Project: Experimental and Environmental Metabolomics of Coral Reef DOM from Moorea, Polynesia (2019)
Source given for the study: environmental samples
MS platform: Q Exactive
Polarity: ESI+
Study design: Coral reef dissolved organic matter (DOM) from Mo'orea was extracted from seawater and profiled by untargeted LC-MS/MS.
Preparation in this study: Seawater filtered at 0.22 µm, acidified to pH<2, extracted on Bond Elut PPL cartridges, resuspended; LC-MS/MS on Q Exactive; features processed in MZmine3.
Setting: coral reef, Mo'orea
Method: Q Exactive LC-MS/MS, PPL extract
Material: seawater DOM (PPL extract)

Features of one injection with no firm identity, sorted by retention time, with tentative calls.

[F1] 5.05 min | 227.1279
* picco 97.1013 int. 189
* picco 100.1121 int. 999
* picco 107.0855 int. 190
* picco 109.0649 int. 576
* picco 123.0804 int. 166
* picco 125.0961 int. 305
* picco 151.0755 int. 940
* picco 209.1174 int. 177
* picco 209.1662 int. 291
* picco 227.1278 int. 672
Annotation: Composition C12H19O4+; not identified further. Confidence 1.00.
Peak formulas, by exact mass: 227.1278: precursor; 209.1174: C12H17O3+ (loss of H2O); 151.0755: C9H11O2+ (loss of C3H8O2); 125.0961: C8H13O+; 123.0804: C8H11O+; 109.0649: C7H9O+; 107.0855: C8H11+; 97.1013: C7H13+

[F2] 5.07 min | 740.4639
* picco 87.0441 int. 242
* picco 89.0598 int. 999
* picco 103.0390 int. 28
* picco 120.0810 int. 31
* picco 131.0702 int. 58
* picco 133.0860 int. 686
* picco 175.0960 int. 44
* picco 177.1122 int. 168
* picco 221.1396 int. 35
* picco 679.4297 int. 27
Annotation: Likely HO-PEG16-OH, OCCOCCOCCOCCOCCOCCOCCOCCOCCOCCOCCOCCOCCOCCOCCOCCO (C32H66O17, [M+NH4]+). Confidence 0.82.
Structure candidates for C32H66O17 [M+NH4]+, most likely first: HO-PEG16-OH, OCCOCCOCCOCCOCCOCCOCCOCCOCCOCCOCCOCCOCCOCCOCCOCCO 82%; other 18%
Peak formulas, by exact mass: 177.1122: C8H17O4+ from *CCOCCOCCOCCO; 175.0960: C8H15O4+; 133.0860: C6H13O3+ from *CCOCCOCCO; 131.0702: C6H11O3+; 89.0598: C4H9O2+ from *CCOCCO; 87.0441: C4H7O2+

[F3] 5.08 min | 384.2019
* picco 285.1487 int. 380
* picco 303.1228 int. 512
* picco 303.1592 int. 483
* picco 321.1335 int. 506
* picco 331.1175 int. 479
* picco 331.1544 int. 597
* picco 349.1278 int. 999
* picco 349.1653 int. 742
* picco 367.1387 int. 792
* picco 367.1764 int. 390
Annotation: Likely formula C19H26O7 ([M+NH4]+, ion C19H30NO7+). Confidence 0.99.
Peak formulas, by exact mass: 367.1764: C19H27O7+ (loss of NH3); 349.1653: C19H25O6+ (loss of H2O + NH3); 331.1544: C19H23O5+ (loss of 2 H2O + NH3); 321.1335: C17H21O6+ (loss of C2H9NO); 303.1592: C18H23O4+ (loss of CH7NO3); 303.1228: C17H19O5+ (loss of C2H11NO2); 285.1487: C18H21O3+ (loss of CH9NO4)

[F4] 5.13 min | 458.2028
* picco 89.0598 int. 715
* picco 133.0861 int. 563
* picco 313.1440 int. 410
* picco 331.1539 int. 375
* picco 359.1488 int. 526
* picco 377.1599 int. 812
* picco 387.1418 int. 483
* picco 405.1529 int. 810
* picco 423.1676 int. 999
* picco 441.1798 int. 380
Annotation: Composition C21H32NO10+; not identified further. Confidence 0.99.
Peak formulas, by exact mass: 377.1599: C20H25O7+ (loss of CH7NO3); 359.1488: C20H23O6+ (loss of CH9NO4); 331.1539: C19H23O5+; 313.1440: C19H21O4+; 133.0861: C6H13O3+; 89.0598: C4H9O2+

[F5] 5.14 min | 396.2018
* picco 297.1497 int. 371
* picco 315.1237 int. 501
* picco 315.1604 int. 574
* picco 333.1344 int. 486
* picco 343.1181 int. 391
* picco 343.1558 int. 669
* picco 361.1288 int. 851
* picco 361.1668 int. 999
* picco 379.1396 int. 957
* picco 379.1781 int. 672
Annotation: Composition C20H30NO7+; not identified further.

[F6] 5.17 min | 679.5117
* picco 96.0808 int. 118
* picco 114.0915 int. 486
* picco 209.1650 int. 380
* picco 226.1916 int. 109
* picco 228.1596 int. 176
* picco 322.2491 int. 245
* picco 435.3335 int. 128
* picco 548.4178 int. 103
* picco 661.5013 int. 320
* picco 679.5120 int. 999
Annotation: Tentative composition C36H67N6O6+. Confidence 0.81.
Peak formulas, by exact mass: 679.5120: precursor; 661.5013: C36H65N6O5+ (loss of H2O); 548.4178: C30H54N5O4+; 435.3335: C24H43N4O3+; 322.2491: C18H32N3O2+; 228.1596: C12H22NO3+; 226.1916: C12H24N3O+; 209.1650: C12H21N2O+; 114.0915: C6H12NO+; 96.0808: C6H10N+

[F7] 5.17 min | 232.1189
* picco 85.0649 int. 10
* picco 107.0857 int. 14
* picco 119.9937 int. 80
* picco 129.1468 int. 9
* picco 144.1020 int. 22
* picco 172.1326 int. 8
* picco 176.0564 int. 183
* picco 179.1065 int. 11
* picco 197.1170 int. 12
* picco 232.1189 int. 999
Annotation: Tentative composition C11H22NS2+. Confidence 0.66.
Peak formulas, by exact mass: 232.1189: precursor; 176.0564: C7H14NS2+ (loss of C4H8); 119.9937: C3H6NS2+; 107.0857: C8H11+

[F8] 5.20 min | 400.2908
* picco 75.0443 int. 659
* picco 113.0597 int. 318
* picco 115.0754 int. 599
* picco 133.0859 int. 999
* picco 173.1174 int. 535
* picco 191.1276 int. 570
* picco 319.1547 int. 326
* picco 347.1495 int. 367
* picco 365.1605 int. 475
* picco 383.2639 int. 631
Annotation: [M+NH4]+ of C18H38O8; a weak lead is CC(O)COC(C)COCC(COCC(C)OC(C)CO)OCC(C)O or something close to it. Confidence 0.51.
Peak formulas, by exact mass: 383.2639: C18H39O8+ (loss of NH3); 191.1276: C9H19O4+; 173.1174: C9H17O3+; 133.0859: C6H13O3+; 115.0754: C6H11O2+; 113.0597: C6H9O2+; 75.0443: C3H7O2+

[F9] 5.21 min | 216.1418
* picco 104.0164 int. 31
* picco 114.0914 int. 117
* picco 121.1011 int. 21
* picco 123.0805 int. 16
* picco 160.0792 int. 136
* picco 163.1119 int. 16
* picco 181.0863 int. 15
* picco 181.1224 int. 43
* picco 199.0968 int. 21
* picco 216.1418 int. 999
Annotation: Tentative composition C11H22NOS+. Another ion of the same compound would help confirm this. Confidence 0.64.
Peak formulas, by exact mass: 216.1418: precursor; 160.0792: C7H14NOS+ (loss of C4H8); 123.0805: C8H11O+ (loss of C3H11NS); 121.1011: C9H13+ (loss of C2H9NOS); 114.0914: C6H12NO+; 104.0164: C3H6NOS+

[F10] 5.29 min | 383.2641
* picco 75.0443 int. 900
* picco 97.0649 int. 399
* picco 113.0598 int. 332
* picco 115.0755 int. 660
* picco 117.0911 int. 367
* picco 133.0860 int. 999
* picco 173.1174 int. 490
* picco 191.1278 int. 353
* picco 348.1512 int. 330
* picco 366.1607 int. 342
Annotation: Likely formula C18H38O8 ([M+H]+, ion C18H39O8+). Confidence 0.81.
Peak formulas, by exact mass: 191.1278: C9H19O4+; 173.1174: C9H17O3+; 133.0860: C6H13O3+; 117.0911: C6H13O2+; 115.0755: C6H11O2+; 113.0598: C6H9O2+; 97.0649: C6H9O+; 75.0443: C3H7O2+

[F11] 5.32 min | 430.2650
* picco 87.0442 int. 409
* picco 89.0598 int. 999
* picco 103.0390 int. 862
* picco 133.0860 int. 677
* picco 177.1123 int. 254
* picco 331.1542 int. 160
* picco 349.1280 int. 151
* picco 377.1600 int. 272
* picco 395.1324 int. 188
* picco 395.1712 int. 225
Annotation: [M+NH4]+ of C18H36O10; a weak lead is COCCOCCOCCOCCOCCOCCOCCOCC(=O)OC or something close to it. Class: Carboxylic acids and derivatives. This scan alone may not settle the call. Confidence 0.50.
Structure candidates for C18H36O10 [M+NH4]+, most likely first: COCCOCCOCCOCCOCCOCCOCCOCC(=O)OC 31%; COCCOCCOCCOCCOCCOCCOCCOCCC(=O)O 6%; other 63%
Peak formulas, by exact mass: 177.1123: C8H17O4+; 133.0860: C6H13O3+; 103.0390: C4H7O3+; 89.0598: C4H9O2+; 87.0442: C4H7O2+

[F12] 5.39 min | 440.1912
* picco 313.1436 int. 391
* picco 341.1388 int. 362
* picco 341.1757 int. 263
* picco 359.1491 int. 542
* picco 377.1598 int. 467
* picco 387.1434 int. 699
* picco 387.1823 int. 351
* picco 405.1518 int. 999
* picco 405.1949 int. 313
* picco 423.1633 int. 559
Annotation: Likely formula C21H26O9 ([M+NH4]+, ion C21H30NO9+). Confidence 0.97.
Peak formulas, by exact mass: 387.1434: C21H23O7+ (loss of 2 H2O + NH3); 377.1598: C20H25O7+ (loss of CH5NO2); 359.1491: C20H23O6+ (loss of CH7NO3); 341.1388: C20H21O5+ (loss of CH9NO4); 313.1436: C19H21O4+

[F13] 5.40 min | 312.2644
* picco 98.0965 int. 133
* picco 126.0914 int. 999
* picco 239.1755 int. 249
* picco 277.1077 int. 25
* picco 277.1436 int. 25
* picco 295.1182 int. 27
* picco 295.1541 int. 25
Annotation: Tentative composition C17H34N3O2+. Confidence 0.52.
Peak formulas, by exact mass: 239.1755: C13H23N2O2+ (loss of C4H11N); 126.0914: C7H12NO+; 98.0965: C6H12N+

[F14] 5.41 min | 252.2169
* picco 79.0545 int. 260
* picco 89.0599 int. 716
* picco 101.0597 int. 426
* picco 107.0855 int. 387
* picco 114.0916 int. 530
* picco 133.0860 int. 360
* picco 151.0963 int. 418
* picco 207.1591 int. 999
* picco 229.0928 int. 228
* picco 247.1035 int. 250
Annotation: Tentative composition C12H30NO4+. Confidence 0.64.
Peak formulas, by exact mass: 207.1591: C10H23O4+ (loss of C2H7N); 151.0963: C6H15O4+; 133.0860: C6H13O3+; 107.0855: C8H11+; 101.0597: C5H9O2+; 89.0599: C4H9O2+; 79.0545: C6H7+

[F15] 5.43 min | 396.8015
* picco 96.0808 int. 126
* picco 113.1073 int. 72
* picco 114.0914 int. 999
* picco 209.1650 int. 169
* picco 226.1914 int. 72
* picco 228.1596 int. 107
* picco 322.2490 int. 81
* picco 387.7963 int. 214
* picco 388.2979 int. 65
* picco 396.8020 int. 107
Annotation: Low-mass fragments fit 114.0914 C6H12NO+, 113.1073 C6H13N2+, 96.0808 C6H10N+.

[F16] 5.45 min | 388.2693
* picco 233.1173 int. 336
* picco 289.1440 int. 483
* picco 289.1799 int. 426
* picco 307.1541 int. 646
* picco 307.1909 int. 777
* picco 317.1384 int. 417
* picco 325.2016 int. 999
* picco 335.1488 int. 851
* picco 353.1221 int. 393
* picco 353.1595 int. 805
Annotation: Unassigned.

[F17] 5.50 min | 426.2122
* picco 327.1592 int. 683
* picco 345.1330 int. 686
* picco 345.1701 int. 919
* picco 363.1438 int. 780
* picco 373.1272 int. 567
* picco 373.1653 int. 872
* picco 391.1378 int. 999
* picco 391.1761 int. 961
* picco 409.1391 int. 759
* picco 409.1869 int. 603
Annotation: Likely formula C21H28O8 ([M+NH4]+, ion C21H32NO8+). Confidence 0.94.
Peak formulas, by exact mass: 409.1869: C21H29O8+ (loss of NH3); 391.1761: C21H27O7+ (loss of H2O + NH3); 373.1653: C21H25O6+ (loss of 2 H2O + NH3); 363.1438: C19H23O7+ (loss of C2H9NO); 345.1701: C20H25O5+ (loss of CH7NO3); 345.1330: C19H21O6+ (loss of C2H11NO2); 327.1592: C20H23O4+ (loss of CH9NO4)

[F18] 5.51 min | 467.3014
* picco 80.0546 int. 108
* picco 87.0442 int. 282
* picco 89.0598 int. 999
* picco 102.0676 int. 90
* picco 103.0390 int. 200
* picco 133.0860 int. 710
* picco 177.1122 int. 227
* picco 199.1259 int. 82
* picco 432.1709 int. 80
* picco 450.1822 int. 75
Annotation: Tentative formulas, best first: C26H43O7+ (70% of fragment height). Low-mass fragments fit 133.0860 C6H13O3+, 103.0390 C4H7O3+, 89.0598 C4H9O2+, 87.0442 C4H7O2+. Possible markers: 133.0860 (polyethylene glycol unit), 89.0598 (polyethylene glycol unit).

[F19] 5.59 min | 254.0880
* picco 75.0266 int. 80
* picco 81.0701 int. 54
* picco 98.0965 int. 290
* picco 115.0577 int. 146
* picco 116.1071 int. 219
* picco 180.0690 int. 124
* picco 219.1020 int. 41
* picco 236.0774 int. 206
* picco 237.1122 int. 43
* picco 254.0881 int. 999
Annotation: Tentative formulas, best first: C9H20NO3S2+ (82% of fragment height). Neutral losses: H2O to 236.0774.

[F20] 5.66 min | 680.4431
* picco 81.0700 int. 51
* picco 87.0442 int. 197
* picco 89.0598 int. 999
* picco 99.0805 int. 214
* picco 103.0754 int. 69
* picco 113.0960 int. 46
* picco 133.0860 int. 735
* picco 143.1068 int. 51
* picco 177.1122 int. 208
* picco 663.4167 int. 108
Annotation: [M+NH4]+ of C30H62O15; a weak lead is OCCOCCOCCOCCOCCOCCOCCCCOCCOCCOCCOCCOCCOCCOCCO or something close to it. Confidence 0.52.
Structure candidates for C30H62O15 [M+NH4]+, most likely first: CCOCCOCCOCCOCCOCCOCCOCCOCCOCCOCCOCCOCCOCCOCCO 30%; OCCOCCOCCOCCOCCOCCOCCCCOCCOCCOCCOCCOCCOCCOCCO 17%; other 53%
Peak formulas, by exact mass: 663.4167: C30H63O15+ (loss of NH3); 177.1122: C8H17O4+; 143.1068: C8H15O2+; 133.0860: C6H13O3+; 113.0960: C7H13O+; 103.0754: C5H11O2+; 99.0805: C6H11O+; 89.0598: C4H9O2+; 87.0442: C4H7O2+; 81.0700: C6H9+

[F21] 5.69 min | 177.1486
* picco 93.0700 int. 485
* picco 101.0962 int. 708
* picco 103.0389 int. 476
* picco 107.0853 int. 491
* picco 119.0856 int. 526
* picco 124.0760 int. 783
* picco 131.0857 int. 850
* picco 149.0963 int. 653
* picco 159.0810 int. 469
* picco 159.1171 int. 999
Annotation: Likely formula C9H20O3 ([M+H]+, ion C9H21O3+). Much of the strong signal is not assigned to this ion.

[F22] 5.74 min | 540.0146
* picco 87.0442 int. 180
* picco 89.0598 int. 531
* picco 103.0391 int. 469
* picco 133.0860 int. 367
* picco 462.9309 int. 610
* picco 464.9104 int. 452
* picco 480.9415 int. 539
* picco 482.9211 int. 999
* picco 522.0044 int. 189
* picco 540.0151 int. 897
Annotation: Neutral losses: H2O to 522.0044, C3H9N to 480.9415. Low-mass fragments fit 133.0860 C6H13O3+, 103.0391 C4H7O3+, 89.0598 C4H9O2+, 87.0442 C4H7O2+. Possible markers: 133.0860 (polyethylene glycol unit), 89.0598 (polyethylene glycol unit).

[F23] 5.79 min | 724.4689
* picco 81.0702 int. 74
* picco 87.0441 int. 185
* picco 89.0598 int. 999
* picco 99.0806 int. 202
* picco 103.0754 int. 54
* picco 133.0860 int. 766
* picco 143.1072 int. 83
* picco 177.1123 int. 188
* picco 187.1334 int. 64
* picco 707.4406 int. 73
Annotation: Tentative composition C32H70NO16+. Confidence 0.59.
Structure candidates for C32H66O16 [M+NH4]+, most likely first: OCCOCCOCCOCCOCCOCCOCCOCCCCOCCOCCOCCOCCOCCOCCOCCO (in silico) 11%; CCOCCOCCOCCOCCOCCOCCOCCOCCOCCOCCOCCOCCOCCOCCOCCO 4%; other 85%
Peak formulas, by exact mass: 707.4406: C32H67O16+ (loss of NH3); 187.1334: C10H19O3+; 177.1123: C8H17O4+; 143.1072: C8H15O2+; 133.0860: C6H13O3+; 103.0754: C5H11O2+; 99.0806: C6H11O+; 89.0598: C4H9O2+; 87.0441: C4H7O2+; 81.0702: C6H9+

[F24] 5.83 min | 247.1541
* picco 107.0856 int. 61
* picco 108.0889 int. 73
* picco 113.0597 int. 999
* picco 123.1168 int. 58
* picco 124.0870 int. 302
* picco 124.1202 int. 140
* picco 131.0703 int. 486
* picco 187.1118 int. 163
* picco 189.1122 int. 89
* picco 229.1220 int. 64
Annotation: Likely formula C12H22O5 ([M+H]+, ion C12H23O5+). Confidence 0.79.
Peak formulas, by exact mass: 189.1122: C9H17O4+ (loss of C3H6O); 131.0703: C6H11O3+; 123.1168: C9H15+; 113.0597: C6H9O2+; 107.0856: C8H11+

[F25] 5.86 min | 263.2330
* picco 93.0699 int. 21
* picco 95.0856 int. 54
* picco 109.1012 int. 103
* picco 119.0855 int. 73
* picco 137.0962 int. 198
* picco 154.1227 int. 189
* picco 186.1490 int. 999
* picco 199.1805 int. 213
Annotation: Tentative formulas, best first: C13H31N2O3+ (71% of fragment height).

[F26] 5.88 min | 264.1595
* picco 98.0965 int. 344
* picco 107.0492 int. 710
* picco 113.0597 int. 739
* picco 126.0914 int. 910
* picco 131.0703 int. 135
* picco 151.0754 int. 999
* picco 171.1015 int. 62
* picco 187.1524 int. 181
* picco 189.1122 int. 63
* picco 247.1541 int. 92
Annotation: Likely formula C15H21NO3 ([M+H]+, ion C15H22NO3+). Confidence 0.74.
Peak formulas, by exact mass: 171.1015: C9H15O3+ (loss of C6H7N); 151.0754: C9H11O2+; 131.0703: C6H11O3+; 126.0914: C7H12NO+; 113.0597: C6H9O2+; 107.0492: C7H7O+; 98.0965: C6H12N+

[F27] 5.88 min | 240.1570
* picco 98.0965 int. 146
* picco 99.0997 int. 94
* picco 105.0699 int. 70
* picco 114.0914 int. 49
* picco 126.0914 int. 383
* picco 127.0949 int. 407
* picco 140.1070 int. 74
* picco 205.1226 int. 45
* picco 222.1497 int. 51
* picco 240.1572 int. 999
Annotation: Composition C11H23NNaO3+; not identified further. Another ion of the same compound would help confirm this. Confidence 0.91.
Peak formulas, by exact mass: 240.1572: precursor; 140.1070: C8H14NO+; 126.0914: C7H12NO+; 114.0914: C6H12NO+; 105.0699: C8H9+; 98.0965: C6H12N+

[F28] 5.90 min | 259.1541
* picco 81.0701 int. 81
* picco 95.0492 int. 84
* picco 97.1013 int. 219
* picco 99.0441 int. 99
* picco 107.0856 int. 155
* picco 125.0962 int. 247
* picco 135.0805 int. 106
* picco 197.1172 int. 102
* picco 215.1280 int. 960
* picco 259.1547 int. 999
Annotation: [M+H]+ of C13H22O5; a weak lead is 1,4,7-trioxacyclohexadecane-8,16-dione, O=C1CCCCCCCC(=O)OCCOCCO1 or something close to it. Confidence 0.50.
Structure candidates, most likely first: 1,4,7-trioxacyclohexadecane-8,16-dione, O=C1CCCCCCCC(=O)OCCOCCO1 as [M+H]+ 48%; 9-[2-(2-hydroxyethoxy)ethoxy]-9-oxononanoic acid, O=C(O)CCCCCCCC(=O)OCCOCCO as [M+H-H2O]+ 5%; bis(2-hydroxyethyl) nonanedioate, O=C(CCCCCCCC(=O)OCCO)OCCO as [M+H-H2O]+ 4%; other 43%
Peak formulas, by exact mass: 259.1547: precursor; 215.1280: C11H19O4+ (loss of C2H4O); 197.1172: C11H17O3+ (loss of C2H6O2); 135.0805: C9H11O+; 125.0962: C8H13O+; 107.0856: C8H11+; 99.0441: C5H7O2+; 97.1013: C7H13+; 95.0492: C6H7O+; 81.0701: C6H9+

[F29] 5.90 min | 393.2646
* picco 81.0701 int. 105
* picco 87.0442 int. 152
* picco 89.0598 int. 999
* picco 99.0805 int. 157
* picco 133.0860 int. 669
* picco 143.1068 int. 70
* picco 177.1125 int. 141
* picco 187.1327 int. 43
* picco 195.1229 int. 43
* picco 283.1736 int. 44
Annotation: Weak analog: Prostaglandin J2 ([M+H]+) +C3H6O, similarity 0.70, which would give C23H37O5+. Tentative formulas, best first: C23H37O5+ (82% of fragment height). Low-mass fragments fit 143.1068 C8H15O2+, 133.0860 C6H13O3+, 99.0805 C6H11O+, 89.0598 C4H9O2+, 87.0442 C4H7O2+, 81.0701 C6H9+. Possible markers: 133.0860 (polyethylene glycol unit), 89.0598 (polyethylene glycol unit).

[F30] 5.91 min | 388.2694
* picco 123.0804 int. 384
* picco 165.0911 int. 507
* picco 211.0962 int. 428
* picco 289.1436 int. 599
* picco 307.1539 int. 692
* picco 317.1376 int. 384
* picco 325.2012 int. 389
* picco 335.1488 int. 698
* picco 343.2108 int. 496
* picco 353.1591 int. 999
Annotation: Likely formula C20H34O6 ([M+NH4]+, ion C20H38NO6+). This scan alone may not settle the call. Confidence 0.81.
Peak formulas, by exact mass: 343.2108: C18H31O6+ (loss of C2H7N); 325.2012: C18H29O5+ (loss of C2H9NO); 211.0962: C11H15O4+; 165.0911: C10H13O2+; 123.0804: C8H11O+

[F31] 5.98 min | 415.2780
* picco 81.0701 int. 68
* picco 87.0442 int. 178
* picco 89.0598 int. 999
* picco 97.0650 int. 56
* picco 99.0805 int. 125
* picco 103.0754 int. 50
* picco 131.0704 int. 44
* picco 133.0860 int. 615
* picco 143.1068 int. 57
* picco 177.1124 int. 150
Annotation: Low-mass fragments fit 143.1068 C8H15O2+, 133.0860 C6H13O3+, 103.0754 C5H11O2+, 99.0805 C6H11O+, 97.0650 C6H9O+, 89.0598 C4H9O2+, 87.0442 C4H7O2+, 81.0701 C6H9+. Possible markers: 133.0860 (polyethylene glycol unit), 89.0598 (polyethylene glycol unit).

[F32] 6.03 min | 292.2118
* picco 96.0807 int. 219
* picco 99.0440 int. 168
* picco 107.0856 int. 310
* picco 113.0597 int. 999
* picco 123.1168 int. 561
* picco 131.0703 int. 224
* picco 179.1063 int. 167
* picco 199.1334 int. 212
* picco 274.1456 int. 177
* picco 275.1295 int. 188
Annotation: Tentative composition C14H30NO5+. Confidence 0.76.
Peak formulas, by exact mass: 199.1334: C11H19O3+ (loss of C3H11NO2); 179.1063: C11H15O2+; 131.0703: C6H11O3+; 123.1168: C9H15+; 113.0597: C6H9O2+; 107.0856: C8H11+; 99.0440: C5H7O2+

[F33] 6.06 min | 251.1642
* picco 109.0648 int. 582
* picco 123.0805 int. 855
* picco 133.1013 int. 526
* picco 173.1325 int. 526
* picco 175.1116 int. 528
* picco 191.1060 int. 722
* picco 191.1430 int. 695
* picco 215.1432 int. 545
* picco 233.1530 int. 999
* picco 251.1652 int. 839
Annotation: Likely formula C15H22O3 ([M+H]+, ion C15H23O3+). Confidence 0.88.
Peak formulas, by exact mass: 251.1652: precursor; 233.1530: C15H21O2+ (loss of H2O); 215.1432: C15H19O+ (loss of 2 H2O); 191.1430: C13H19O+ (loss of C2H4O2); 191.1060: C12H15O2+ (loss of C3H8O); 175.1116: C12H15O+ (loss of C3H8O2); 173.1325: C13H17+ (loss of C2H6O3); 133.1013: C10H13+; 123.0805: C8H11O+; 109.0648: C7H9O+

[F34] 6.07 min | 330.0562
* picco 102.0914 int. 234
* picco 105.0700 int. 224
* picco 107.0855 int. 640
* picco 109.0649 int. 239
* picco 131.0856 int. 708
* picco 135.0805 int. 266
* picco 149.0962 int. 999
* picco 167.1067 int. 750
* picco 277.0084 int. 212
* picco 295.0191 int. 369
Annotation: Neutral losses: H2O + NH3 to 295.0191. Low-mass fragments fit 109.0649 C7H9O+, 107.0855 C8H11+, 105.0700 C8H9+, 102.0914 C5H12NO+.
